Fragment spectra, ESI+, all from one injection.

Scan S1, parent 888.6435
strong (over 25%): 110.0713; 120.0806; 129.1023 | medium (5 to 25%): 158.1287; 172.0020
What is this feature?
Fragments with one fitting formula: 158.1287 C7H16N3O+, 129.1023 C6H13N2O+, 120.0806 C8H10N+, 110.0713 C5H8N3+. Often a marker: 120.0806 (phenylalanine immonium), 110.0713 (histidine immonium); isomers are possible. RT = 17.1 min Energy setting: 50.

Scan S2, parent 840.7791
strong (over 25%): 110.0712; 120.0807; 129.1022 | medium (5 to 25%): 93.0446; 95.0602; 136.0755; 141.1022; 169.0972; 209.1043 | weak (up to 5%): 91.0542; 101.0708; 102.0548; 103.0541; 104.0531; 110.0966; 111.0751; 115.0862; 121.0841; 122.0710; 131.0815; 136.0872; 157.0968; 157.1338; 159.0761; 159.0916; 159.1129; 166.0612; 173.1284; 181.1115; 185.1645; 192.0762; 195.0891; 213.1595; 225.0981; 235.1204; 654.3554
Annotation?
Fragments with one fitting formula: 169.0972 C8H13N2O2+, 141.1022 C7H13N2O+, 136.0755 C8H10NO+, 129.1022 C6H13N2O+, 120.0807 C8H10N+, 110.0712 C5H8N3+, 95.0602 C5H7N2+, 93.0446 C5H5N2+. Often a marker: 120.0807 (phenylalanine immonium), 110.0712 (histidine immonium); isomers are possible. The spectrum may be mixed. RT = 16.3 min Energy setting: 50.

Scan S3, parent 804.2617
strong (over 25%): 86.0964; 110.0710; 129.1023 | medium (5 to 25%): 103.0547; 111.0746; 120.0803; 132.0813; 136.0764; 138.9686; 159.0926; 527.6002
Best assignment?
Fragments with one fitting formula: 129.1023 C6H13N2O+, 120.0803 C8H10N+, 110.0710 C5H8N3+, 86.0964 C5H12N+. Often a marker: 120.0803 (phenylalanine immonium), 110.0710 (histidine immonium), 86.0964 (leucine or isoleucine immonium); isomers are possible. RT = 16.6 min Energy setting: 50.

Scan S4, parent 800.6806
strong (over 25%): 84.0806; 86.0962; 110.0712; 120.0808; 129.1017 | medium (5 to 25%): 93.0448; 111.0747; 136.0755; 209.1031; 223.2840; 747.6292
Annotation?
Fragments with one fitting formula: 136.0755 C8H10NO+, 129.1017 C6H13N2O+, 120.0808 C8H10N+, 110.0712 C5H8N3+, 93.0448 C5H5N2+, 86.0962 C5H12N+, 84.0806 C5H10N+. Often a marker: 120.0808 (phenylalanine immonium), 110.0712 (histidine immonium), 86.0962 (leucine or isoleucine immonium); isomers are possible. The spectrum may be mixed. RT = 16.5 min Energy setting: 50.

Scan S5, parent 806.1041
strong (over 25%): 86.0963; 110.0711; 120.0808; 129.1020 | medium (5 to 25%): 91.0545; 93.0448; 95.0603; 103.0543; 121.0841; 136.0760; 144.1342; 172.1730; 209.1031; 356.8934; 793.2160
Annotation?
Fragments with one fitting formula: 136.0760 C8H10NO+, 129.1020 C6H13N2O+, 120.0808 C8H10N+, 110.0711 C5H8N3+, 103.0543 C8H7+, 95.0603 C5H7N2+, 93.0448 C5H5N2+, 91.0545 C7H7+, 86.0963 C5H12N+. Often a marker: 120.0808 (phenylalanine immonium), 110.0711 (histidine immonium), 86.0963 (leucine or isoleucine immonium); isomers are possible. The spectrum may be mixed. RT = 16.7 min Energy setting: 50.

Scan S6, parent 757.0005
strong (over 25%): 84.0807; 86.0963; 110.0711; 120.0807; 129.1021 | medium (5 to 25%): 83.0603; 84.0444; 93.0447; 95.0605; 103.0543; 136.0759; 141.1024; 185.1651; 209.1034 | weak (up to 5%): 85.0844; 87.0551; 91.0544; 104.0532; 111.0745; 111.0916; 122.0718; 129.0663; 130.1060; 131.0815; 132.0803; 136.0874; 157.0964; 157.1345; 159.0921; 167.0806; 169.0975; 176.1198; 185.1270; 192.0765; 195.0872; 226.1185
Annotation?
Fragments with one fitting formula: 141.1024 C7H13N2O+, 136.0759 C8H10NO+, 129.1021 C6H13N2O+, 120.0807 C8H10N+, 110.0711 C5H8N3+, 103.0543 C8H7+, 95.0605 C5H7N2+, 93.0447 C5H5N2+, 86.0963 C5H12N+, 84.0807 C5H10N+, 84.0444 C4H6NO+, 83.0603 C4H7N2+. Often a marker: 120.0807 (phenylalanine immonium), 110.0711 (histidine immonium), 86.0963 (leucine or isoleucine immonium); isomers are possible. The spectrum may be mixed. RT = 16.8 min Energy setting: 50.

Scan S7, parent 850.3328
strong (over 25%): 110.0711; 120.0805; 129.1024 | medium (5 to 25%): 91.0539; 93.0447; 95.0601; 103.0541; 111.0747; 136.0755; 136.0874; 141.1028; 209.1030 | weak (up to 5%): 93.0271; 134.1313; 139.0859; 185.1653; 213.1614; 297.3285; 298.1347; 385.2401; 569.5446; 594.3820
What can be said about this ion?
Fragments with one fitting formula: 136.0755 C8H10NO+, 129.1024 C6H13N2O+, 120.0805 C8H10N+, 110.0711 C5H8N3+, 103.0541 C8H7+, 95.0601 C5H7N2+, 93.0447 C5H5N2+, 91.0539 C7H7+. Often a marker: 120.0805 (phenylalanine immonium), 110.0711 (histidine immonium); isomers are possible. The spectrum may be mixed. RT = 16.8 min Energy setting: 50.

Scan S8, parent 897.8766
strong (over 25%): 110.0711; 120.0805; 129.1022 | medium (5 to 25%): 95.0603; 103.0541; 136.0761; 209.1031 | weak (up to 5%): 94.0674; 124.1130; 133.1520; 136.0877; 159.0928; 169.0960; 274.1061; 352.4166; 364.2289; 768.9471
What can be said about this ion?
Fragments with one fitting formula: 129.1022 C6H13N2O+, 120.0805 C8H10N+, 110.0711 C5H8N3+, 103.0541 C8H7+, 95.0603 C5H7N2+. Often a marker: 120.0805 (phenylalanine immonium), 110.0711 (histidine immonium); isomers are possible. RT = 16.7 min Energy setting: 50.

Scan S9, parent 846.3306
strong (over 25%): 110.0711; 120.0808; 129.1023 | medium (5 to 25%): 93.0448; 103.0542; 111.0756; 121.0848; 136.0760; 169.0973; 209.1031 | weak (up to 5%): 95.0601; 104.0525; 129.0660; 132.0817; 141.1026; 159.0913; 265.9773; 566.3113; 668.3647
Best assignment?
Fragments with one fitting formula: 169.0973 C8H13N2O2+, 136.0760 C8H10NO+, 129.1023 C6H13N2O+, 120.0808 C8H10N+, 110.0711 C5H8N3+, 103.0542 C8H7+, 93.0448 C5H5N2+. Often a marker: 120.0808 (phenylalanine immonium), 110.0711 (histidine immonium); isomers are possible. The spectrum may be mixed. RT = 16.8 min Energy setting: 50.

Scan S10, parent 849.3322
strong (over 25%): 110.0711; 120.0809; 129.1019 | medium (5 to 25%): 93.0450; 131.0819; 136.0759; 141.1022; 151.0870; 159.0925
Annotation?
Fragments with one fitting formula: 141.1022 C7H13N2O+, 136.0759 C8H10NO+, 129.1019 C6H13N2O+, 120.0809 C8H10N+, 110.0711 C5H8N3+, 93.0450 C5H5N2+. Often a marker: 120.0809 (phenylalanine immonium), 110.0711 (histidine immonium); isomers are possible. RT = 16.5 min Energy setting: 50.

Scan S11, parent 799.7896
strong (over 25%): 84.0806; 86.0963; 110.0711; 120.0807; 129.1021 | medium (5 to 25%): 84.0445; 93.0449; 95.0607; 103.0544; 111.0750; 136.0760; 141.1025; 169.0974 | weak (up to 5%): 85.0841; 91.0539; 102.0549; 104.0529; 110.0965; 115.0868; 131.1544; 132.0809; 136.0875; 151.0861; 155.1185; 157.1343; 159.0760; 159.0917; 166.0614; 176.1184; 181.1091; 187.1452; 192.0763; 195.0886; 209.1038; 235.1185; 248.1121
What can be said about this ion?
Fragments with one fitting formula: 169.0974 C8H13N2O2+, 141.1025 C7H13N2O+, 136.0760 C8H10NO+, 129.1021 C6H13N2O+, 120.0807 C8H10N+, 110.0711 C5H8N3+, 103.0544 C8H7+, 95.0607 C5H7N2+, 93.0449 C5H5N2+, 86.0963 C5H12N+, 84.0806 C5H10N+, 84.0445 C4H6NO+. Often a marker: 120.0807 (phenylalanine immonium), 110.0711 (histidine immonium), 86.0963 (leucine or isoleucine immonium); isomers are possible. The spectrum may be mixed. RT = 16.4 min Energy setting: 50.

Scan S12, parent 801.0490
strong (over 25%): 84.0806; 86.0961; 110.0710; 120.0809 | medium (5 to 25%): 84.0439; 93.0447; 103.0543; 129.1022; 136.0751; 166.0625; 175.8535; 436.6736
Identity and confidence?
Fragments with one fitting formula: 129.1022 C6H13N2O+, 120.0809 C8H10N+, 110.0710 C5H8N3+, 103.0543 C8H7+, 93.0447 C5H5N2+, 86.0961 C5H12N+, 84.0806 C5H10N+, 84.0439 C4H6NO+. Often a marker: 120.0809 (phenylalanine immonium), 110.0710 (histidine immonium), 86.0961 (leucine or isoleucine immonium); isomers are possible. The spectrum may be mixed. RT = 16.3 min Energy setting: 50.

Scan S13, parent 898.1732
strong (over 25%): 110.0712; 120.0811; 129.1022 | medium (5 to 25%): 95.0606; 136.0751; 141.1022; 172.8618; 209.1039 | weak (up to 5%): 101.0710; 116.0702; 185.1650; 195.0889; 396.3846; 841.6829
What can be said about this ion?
Fragments with one fitting formula: 141.1022 C7H13N2O+, 129.1022 C6H13N2O+, 120.0811 C8H10N+, 110.0712 C5H8N3+, 95.0606 C5H7N2+. Often a marker: 120.0811 (phenylalanine immonium), 110.0712 (histidine immonium); isomers are possible. The spectrum may be mixed. RT = 16.4 min Energy setting: 50.

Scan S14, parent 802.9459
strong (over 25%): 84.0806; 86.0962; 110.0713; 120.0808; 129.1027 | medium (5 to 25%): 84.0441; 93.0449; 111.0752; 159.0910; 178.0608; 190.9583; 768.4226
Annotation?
Fragments with one fitting formula: 120.0808 C8H10N+, 110.0713 C5H8N3+, 93.0449 C5H5N2+, 86.0962 C5H12N+, 84.0806 C5H10N+, 84.0441 C4H6NO+. Often a marker: 120.0808 (phenylalanine immonium), 110.0713 (histidine immonium), 86.0962 (leucine or isoleucine immonium); isomers are possible. The spectrum may be mixed. RT = 16.8 min Energy setting: 50.

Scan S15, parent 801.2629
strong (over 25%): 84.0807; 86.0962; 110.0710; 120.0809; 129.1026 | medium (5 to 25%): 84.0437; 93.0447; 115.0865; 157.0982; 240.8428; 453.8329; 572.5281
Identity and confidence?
Fragments with one fitting formula: 129.1026 C6H13N2O+, 120.0809 C8H10N+, 115.0865 C5H11N2O+, 110.0710 C5H8N3+, 93.0447 C5H5N2+, 86.0962 C5H12N+, 84.0807 C5H10N+. Often a marker: 120.0809 (phenylalanine immonium), 110.0710 (histidine immonium), 86.0962 (leucine or isoleucine immonium); isomers are possible. The spectrum may be mixed. RT = 16.6 min Energy setting: 50.

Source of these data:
Instrument: Thermo Orbitrap Exploris 240
Run type: pooled QC
Sample: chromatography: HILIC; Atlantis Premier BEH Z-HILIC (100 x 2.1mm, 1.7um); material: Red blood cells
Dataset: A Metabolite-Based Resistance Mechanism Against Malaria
